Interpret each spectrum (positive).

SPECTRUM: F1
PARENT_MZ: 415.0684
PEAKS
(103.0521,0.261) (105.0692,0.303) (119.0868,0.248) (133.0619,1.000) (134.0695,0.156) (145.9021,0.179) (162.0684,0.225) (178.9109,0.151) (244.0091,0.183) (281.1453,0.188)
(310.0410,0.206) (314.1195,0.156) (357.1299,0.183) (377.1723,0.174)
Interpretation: Tentative composition C23H21Cl2OS+. This scan alone may not settle the call. Some main peaks are unassigned, so the spectrum may be mixed. RT = 347 s

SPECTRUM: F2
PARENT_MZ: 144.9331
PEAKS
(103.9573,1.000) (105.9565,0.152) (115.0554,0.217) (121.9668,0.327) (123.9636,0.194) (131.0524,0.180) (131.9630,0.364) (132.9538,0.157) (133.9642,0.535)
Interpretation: Likely inorganic or metal-containing ion. Estimated probability 0.80. RT = 524 s

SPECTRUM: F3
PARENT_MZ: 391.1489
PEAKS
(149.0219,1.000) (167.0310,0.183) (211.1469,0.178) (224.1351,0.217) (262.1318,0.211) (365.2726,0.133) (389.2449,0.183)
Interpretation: Formula candidates: C19H23N2O7+ 0.24. RT = 491 s

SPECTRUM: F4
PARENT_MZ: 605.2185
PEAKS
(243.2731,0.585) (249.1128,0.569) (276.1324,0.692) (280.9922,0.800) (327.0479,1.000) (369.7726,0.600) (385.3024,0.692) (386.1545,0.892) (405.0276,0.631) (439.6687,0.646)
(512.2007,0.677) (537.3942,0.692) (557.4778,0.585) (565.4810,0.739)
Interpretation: Tentatively Lyoniresinol 9'-glucoside, COc1cc(C2c3c(cc(OC)c(O)c3OC)CC(CO)C2COC2OC(CO)C(O)C(O)C2O)cc(OC)c1O or a related isomer (C28H38O13, [M+Na]+). RT = 381 s

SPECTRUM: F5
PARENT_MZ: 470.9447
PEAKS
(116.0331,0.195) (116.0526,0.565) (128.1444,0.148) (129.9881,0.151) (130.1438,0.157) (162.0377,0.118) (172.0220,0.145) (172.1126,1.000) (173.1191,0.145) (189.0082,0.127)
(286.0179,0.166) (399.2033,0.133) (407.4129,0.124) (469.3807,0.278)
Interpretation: Small ions: 128.1444 C8H18N+, 116.0331 C4H6NO3+. RT = 520 s

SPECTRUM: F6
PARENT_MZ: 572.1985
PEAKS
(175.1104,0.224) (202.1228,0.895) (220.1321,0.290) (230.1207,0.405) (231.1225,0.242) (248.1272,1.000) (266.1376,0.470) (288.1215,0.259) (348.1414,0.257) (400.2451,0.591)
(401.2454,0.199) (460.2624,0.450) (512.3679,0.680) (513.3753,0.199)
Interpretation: Tentative composition C25H34NO14+. This scan alone may not settle the call. Estimated probability 0.67. RT = 488 s

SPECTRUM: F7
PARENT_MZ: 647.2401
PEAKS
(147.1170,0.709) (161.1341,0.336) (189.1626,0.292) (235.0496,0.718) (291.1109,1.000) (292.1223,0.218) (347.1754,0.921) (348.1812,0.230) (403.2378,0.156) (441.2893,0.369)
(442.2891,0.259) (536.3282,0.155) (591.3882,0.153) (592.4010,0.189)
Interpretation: Not annotated. RT = 451 s

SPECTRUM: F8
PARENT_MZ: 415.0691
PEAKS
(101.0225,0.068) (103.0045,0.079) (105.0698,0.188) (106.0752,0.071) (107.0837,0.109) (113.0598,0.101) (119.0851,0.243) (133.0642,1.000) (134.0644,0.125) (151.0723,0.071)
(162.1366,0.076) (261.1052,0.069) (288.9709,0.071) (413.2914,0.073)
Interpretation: Tentative composition C23H21Cl2OS+. This scan alone may not settle the call. Estimated probability 0.69. RT = 336 s.
Candidates for C23H20Cl2OS [M+H]+, with the chance of each: 0.34 Cc1ccc(C(=O)CC(Sc2ccc(Cl)cc2)c2ccc(Cl)cc2)cc1C; 0.66 not listed

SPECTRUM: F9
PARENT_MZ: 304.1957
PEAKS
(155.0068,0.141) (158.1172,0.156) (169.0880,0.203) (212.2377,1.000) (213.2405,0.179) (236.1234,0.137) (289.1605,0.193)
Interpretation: Formula candidates: C15H30NO3S+ 0.22. RT = 478 s

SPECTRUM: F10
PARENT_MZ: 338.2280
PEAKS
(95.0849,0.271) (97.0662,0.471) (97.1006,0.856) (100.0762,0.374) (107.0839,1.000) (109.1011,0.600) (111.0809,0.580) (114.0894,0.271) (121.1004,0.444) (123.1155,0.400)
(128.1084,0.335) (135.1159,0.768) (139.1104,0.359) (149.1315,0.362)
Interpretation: Small ions: 97.1006 C7H13+. Formula candidates: C19H32NO4+ 0.28. RT = 497 s

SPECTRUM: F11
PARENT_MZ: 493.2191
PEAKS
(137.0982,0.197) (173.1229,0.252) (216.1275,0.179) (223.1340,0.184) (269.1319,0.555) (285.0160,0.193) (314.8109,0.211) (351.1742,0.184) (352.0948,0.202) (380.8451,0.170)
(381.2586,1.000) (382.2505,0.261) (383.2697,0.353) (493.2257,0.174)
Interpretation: Small ions: 137.0982 C9H13O+. RT = 503 s

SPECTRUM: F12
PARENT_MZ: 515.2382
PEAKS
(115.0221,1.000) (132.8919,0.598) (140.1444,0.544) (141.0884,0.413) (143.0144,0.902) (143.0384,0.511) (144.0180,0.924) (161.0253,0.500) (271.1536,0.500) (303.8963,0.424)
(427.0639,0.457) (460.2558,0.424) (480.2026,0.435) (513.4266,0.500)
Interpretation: Precursor loses H2O + NH3 to 480.2026. Small ions: 140.1444 C9H18N+. RT = 474 s

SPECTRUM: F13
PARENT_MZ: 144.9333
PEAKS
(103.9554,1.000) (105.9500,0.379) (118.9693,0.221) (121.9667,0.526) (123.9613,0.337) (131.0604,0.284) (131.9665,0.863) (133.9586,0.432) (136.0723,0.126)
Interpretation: Likely inorganic or metal-containing ion. Estimated probability 0.80. RT = 488 s

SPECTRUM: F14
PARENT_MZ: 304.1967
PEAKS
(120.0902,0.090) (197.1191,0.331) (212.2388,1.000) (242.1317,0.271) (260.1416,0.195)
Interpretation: Formula candidates: C15H30NO3S+ 0.19. RT = 405 s

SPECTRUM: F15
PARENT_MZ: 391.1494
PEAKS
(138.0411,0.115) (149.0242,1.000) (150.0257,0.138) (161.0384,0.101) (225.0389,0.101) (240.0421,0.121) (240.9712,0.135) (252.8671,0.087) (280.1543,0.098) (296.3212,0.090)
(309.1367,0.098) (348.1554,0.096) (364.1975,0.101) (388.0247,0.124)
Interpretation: Formula candidates: C19H23N2O7+ 0.35. RT = 489 s

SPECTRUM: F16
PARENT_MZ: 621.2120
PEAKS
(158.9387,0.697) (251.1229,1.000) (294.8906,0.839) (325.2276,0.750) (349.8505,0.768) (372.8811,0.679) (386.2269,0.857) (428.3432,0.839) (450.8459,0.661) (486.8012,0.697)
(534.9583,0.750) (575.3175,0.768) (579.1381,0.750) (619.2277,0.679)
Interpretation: Unknown. RT = 299 s

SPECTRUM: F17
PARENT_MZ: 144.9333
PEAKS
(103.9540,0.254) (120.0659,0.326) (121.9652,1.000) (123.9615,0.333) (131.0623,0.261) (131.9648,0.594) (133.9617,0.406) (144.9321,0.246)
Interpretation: Likely inorganic or metal-containing ion. Estimated probability 0.80. RT = 543 s

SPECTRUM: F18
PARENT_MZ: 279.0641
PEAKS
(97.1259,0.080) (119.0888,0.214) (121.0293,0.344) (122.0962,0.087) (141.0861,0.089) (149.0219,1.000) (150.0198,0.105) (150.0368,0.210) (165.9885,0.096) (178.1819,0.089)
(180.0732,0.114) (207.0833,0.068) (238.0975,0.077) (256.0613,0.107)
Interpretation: Formula candidates: C9H15N2O6S+ 0.13. RT = 379 s

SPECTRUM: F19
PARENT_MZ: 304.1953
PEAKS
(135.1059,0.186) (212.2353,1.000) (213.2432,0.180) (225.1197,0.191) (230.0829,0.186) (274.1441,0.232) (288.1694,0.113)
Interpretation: Formula candidates: C15H30NO3S+ 0.15. RT = 521 s

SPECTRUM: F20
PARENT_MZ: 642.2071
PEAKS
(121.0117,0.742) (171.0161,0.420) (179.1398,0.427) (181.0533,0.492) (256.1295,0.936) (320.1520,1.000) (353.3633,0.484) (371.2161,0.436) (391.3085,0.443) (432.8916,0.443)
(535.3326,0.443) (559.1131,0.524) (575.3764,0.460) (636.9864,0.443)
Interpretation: Tentative composition C28H36NO16+. This scan alone may not settle the call. RT = 476 s

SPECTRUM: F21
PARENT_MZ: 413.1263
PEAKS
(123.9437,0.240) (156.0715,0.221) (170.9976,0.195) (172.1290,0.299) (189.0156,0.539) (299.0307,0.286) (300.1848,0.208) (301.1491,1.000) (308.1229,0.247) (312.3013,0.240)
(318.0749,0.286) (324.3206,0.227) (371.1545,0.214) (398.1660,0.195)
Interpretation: Formula candidates: C20H21N4O4S+ 0.12. RT = 484 s

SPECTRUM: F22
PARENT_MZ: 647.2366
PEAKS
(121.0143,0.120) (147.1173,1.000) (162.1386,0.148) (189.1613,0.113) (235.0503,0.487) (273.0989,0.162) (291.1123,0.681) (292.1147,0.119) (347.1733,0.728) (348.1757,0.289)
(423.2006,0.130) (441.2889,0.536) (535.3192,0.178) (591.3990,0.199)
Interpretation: Unknown. RT = 468 s

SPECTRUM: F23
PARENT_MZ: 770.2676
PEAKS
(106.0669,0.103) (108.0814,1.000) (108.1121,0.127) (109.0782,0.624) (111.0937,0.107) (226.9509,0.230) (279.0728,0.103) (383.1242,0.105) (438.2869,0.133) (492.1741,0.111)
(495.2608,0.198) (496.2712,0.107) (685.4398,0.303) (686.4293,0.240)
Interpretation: Small ions: 111.0937 C6H11N2+, 109.0782 C6H9N2+. RT = 521 s

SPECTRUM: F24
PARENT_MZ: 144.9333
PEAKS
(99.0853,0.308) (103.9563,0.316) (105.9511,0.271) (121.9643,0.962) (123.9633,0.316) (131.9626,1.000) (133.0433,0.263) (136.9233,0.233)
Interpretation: Likely inorganic or metal-containing ion. Estimated probability 0.80. RT = 489 s

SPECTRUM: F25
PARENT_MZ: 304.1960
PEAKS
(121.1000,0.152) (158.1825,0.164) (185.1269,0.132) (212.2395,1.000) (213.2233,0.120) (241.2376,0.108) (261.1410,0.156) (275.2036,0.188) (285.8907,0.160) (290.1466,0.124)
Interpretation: Formula candidates: C15H30NO3S+ 0.17. RT = 536 s

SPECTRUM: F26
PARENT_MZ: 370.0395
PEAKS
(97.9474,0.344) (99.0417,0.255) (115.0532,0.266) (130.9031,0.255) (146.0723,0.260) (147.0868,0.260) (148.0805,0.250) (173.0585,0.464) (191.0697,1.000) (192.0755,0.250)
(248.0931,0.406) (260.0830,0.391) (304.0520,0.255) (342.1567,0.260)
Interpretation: Formula candidates: C18H13ClN3O2S+ 0.16. RT = 262 s

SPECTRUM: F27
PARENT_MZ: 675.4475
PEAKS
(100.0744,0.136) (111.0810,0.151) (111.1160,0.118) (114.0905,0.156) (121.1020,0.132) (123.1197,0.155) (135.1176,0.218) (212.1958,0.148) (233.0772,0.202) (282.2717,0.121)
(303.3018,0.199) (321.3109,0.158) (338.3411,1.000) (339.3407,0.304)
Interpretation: Small ions: 111.1160 C8H15+. RT = 499 s

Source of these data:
Acquired on: maXis
Run details: material: natural product library compound MLS001140583; run type: standard; method: Bruker maXis qTOF, positive ESI, C18 reversed phase LC-MS/MS
Dataset: NIH Natural Products Library
